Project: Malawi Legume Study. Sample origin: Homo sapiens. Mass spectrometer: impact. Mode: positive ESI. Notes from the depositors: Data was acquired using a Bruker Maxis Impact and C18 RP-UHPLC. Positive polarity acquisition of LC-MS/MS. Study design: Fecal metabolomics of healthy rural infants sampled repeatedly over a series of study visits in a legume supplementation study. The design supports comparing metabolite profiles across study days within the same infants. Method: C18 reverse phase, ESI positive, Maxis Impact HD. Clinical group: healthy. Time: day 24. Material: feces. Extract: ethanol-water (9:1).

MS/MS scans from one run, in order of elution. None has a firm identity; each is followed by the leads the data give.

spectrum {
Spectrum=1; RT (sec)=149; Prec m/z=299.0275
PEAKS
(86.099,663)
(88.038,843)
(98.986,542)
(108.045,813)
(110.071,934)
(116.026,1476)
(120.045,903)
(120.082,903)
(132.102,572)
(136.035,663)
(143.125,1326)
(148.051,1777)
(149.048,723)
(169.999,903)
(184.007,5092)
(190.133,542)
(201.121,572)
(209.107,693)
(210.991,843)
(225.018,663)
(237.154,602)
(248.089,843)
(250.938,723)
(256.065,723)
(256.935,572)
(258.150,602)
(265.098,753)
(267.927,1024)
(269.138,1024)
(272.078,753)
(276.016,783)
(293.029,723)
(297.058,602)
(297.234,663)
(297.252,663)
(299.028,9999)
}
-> Tentative composition C10H11N4O3S2+. This scan alone may not settle the call.

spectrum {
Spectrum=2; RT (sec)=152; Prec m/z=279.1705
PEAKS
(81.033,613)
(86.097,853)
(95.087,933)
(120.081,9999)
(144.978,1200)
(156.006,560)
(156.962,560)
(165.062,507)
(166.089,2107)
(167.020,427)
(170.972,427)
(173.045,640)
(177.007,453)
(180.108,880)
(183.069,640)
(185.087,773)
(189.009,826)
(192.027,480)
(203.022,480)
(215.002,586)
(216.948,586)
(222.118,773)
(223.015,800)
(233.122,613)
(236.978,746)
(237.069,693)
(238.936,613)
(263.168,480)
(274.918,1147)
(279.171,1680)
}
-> Tentatively H-Leu-Phe-OH, CC(C)CC(N)C(=O)NC(Cc1ccccc1)C(=O)O or a related isomer (C15H22N2O3, [M+H]+). Likely class: Carboxylic acids and derivatives. (p = 0.58).
Fragment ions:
  81.033 C5H5O+
  86.097 C5H12N+
  120.081 C8H10N+
  279.171 precursor

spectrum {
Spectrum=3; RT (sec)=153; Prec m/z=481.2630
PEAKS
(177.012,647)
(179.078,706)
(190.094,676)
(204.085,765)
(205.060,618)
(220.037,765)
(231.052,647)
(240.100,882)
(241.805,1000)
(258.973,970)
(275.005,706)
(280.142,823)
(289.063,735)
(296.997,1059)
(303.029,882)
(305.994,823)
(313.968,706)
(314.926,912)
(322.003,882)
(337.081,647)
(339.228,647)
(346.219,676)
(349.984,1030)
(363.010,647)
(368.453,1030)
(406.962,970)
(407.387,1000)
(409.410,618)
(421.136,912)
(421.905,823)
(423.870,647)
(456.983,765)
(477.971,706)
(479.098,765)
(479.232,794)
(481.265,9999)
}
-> Tentative composition C20H42NaO11+. Another ion of the same compound would help confirm this.

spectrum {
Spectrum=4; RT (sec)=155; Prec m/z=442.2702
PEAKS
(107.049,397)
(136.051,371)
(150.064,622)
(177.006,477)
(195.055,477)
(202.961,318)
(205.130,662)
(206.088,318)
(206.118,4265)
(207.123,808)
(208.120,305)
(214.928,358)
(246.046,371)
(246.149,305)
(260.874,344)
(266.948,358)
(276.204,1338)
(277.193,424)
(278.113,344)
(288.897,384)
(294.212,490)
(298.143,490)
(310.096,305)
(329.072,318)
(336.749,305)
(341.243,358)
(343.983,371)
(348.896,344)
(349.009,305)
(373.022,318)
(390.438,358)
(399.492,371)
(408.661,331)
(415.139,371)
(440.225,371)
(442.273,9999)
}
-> Tentative composition C25H36N3O4+. This scan alone may not settle the call. (p = 0.78).
Fragment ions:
  107.049 C7H7O+
  136.051 C6H6N3O+
  195.055 C12H7N2O+
  206.118 C12H16NO2+
  246.149 C15H20NO2+
  278.113 C13H16N3O4+
  298.143 C18H20NO3+
  442.273 precursor

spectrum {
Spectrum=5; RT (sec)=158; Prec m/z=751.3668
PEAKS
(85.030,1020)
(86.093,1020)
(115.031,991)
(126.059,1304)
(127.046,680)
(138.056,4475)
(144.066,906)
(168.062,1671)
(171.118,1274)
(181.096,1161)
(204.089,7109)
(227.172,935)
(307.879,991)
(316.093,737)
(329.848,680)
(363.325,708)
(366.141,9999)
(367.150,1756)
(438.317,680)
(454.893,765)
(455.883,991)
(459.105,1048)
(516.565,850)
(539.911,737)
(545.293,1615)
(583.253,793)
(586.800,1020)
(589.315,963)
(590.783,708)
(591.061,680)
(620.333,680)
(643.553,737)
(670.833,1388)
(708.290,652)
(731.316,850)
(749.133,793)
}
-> Fragments with one fitting formula: 144.066 C6H10NO3+, 85.030 C4H5O2+.

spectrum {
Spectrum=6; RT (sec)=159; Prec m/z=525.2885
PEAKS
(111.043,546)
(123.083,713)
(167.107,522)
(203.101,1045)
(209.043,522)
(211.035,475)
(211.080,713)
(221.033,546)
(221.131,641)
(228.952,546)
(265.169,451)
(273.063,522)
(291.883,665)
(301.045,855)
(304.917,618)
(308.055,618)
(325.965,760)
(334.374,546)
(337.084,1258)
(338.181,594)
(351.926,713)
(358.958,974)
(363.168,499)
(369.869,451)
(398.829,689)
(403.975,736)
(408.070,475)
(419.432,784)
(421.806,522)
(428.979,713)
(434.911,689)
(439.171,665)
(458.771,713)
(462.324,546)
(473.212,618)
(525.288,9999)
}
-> Ion formula C22H46NaO12+; adduct and structure open. Another ion of the same compound would help confirm this.

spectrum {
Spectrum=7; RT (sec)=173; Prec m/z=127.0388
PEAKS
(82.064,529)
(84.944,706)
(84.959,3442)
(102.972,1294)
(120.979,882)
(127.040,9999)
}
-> Tentative composition C6H7O3+.

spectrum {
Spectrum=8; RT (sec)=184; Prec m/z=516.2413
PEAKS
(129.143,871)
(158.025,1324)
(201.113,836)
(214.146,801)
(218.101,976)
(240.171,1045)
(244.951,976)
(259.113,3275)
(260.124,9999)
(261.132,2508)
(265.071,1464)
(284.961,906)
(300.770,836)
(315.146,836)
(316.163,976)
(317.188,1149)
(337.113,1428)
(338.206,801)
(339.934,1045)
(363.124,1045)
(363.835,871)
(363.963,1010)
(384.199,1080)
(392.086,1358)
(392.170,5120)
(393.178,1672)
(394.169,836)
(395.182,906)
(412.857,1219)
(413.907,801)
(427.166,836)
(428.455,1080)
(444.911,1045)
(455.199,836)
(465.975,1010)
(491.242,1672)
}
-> Mass differences fit C5H8O4 to 384.199. Candidate ion formulas, none certain: C22H39NNaO11+, score 0.09.

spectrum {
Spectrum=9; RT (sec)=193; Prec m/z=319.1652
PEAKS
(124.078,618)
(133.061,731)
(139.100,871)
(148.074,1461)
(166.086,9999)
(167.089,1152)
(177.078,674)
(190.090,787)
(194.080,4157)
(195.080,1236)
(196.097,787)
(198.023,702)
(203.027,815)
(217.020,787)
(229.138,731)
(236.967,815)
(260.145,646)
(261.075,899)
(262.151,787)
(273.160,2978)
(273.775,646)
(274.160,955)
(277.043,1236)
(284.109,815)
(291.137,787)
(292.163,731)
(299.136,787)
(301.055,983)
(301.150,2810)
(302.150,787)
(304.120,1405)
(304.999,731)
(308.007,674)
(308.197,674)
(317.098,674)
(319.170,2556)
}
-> C17H23N2O4+; most likely C17H22N2O4 as [M+H]+. No structure assigned. (p = 0.80).
Chance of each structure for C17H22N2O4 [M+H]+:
  CCc1c(Cc2[nH]c(C(=O)O)c(C)c2CC)[nH]c(C(=O)O)c1C: 0.14
  other: 0.86
Fragment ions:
  133.061 C4H9N2O3+
  166.086 C9H12NO2+
  194.080 C10H12NO3+
  196.097 C10H14NO3+
  273.160 C16H21N2O2+ loss of CH2O2

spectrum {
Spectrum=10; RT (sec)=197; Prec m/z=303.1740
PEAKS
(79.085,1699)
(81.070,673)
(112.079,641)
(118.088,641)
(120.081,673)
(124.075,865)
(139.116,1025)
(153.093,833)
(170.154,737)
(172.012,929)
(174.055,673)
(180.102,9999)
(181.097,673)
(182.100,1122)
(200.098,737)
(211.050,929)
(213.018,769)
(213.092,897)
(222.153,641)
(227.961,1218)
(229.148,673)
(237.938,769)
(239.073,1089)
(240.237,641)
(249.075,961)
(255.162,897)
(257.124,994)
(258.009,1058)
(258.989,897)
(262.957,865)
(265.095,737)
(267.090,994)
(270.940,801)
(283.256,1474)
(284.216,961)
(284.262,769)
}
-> Fragments with one fitting formula: 81.070 C6H9+.

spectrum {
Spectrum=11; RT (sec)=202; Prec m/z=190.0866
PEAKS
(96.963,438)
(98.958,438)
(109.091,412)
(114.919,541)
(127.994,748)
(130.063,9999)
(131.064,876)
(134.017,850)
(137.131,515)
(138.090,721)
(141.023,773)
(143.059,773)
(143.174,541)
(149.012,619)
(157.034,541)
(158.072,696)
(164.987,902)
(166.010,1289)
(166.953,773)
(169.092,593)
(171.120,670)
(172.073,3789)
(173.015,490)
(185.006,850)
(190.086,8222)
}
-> Ion formula C11H12NO2+; adduct and structure open.

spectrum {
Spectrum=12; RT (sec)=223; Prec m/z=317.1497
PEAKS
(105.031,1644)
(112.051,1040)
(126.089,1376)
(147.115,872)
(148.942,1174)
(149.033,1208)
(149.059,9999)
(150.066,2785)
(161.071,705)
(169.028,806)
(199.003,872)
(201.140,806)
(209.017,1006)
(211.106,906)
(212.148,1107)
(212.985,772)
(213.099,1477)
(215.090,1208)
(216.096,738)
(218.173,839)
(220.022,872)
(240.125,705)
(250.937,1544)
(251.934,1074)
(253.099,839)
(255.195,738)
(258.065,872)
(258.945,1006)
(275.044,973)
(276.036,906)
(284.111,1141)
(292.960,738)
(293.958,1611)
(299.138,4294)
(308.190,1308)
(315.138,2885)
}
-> C17H21N2O4+; most likely C17H20N2O4 as [M+H]+. No structure assigned.

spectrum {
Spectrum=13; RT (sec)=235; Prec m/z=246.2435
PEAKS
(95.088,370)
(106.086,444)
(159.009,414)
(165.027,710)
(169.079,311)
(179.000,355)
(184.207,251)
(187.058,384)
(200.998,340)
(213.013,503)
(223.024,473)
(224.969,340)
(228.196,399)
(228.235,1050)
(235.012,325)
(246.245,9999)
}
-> Tentative composition C14H32NO2+.

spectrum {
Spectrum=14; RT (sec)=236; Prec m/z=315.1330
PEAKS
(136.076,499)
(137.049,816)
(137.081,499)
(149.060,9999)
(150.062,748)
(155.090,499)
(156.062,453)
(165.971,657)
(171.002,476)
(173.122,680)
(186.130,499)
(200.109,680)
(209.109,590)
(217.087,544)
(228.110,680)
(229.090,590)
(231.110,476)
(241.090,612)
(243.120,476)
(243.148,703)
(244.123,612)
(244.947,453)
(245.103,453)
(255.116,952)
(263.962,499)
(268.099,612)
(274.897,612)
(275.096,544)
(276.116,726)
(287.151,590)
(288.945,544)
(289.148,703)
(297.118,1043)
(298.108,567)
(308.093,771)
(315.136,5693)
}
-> Tentative composition C17H19N2O4+. (p = 0.60).
Fragment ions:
  136.076 C8H10NO+
  137.081 C5H13O4+
  149.060 C9H9O2+
  209.109 C14H13N2+
  217.087 C13H13O3+ loss of C4H6N2O
  243.148 C15H19N2O+ loss of C2O3
  268.099 C16H14NO3+ loss of CH5NO
  298.108 C17H16NO4+ loss of NH3
  315.136 precursor

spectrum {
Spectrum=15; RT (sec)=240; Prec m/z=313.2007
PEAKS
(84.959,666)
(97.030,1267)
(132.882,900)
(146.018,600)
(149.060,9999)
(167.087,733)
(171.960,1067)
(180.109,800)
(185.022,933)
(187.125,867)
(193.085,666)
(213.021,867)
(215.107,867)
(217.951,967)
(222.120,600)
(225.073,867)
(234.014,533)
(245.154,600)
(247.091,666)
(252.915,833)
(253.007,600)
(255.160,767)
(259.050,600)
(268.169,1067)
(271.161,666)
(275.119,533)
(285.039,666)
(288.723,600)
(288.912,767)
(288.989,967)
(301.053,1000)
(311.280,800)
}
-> Candidate ion formulas, none certain: C17H29O5+, score 0.09.

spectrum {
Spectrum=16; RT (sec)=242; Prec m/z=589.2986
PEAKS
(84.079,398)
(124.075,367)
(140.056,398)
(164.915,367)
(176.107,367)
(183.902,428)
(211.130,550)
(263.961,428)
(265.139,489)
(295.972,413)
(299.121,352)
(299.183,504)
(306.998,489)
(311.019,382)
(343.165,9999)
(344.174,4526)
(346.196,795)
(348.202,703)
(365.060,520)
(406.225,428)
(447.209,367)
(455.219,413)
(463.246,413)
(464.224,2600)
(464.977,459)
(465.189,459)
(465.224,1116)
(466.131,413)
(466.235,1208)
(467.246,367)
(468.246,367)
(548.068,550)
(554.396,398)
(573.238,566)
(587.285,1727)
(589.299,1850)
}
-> C33H41N4O6+; most likely C33H40N4O6 as [M+H]+. No structure assigned. This scan alone may not settle the call. (p = 0.72).
Chance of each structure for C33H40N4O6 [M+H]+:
  C=CC1=C(C)C(CC2=NC(=Cc3[nH]c(CC4NC(=O)C(C)=C4CC)c(C)c3CCC(=O)O)C(CCC(=O)O)=C2C)NC1=O: 0.35
  C=CC1=C(C)C(=O)NC1CC1=NC(=Cc2[nH]c(CC3NC(=O)C(CC)=C3C)c(C)c2CCC(=O)O)C(CCC(=O)O)=C1C: 0.04
  other: 0.61
Fragment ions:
  211.130 C7H19N2O5+
  265.139 C10H21N2O6+
  343.165 C19H23N2O4+
  344.174 C22H22N3O+
  346.196 C15H28N3O6+
  406.225 C22H32NO6+
  464.224 C31H30NO3+
  465.224 C28H33O6+
  589.299 precursor
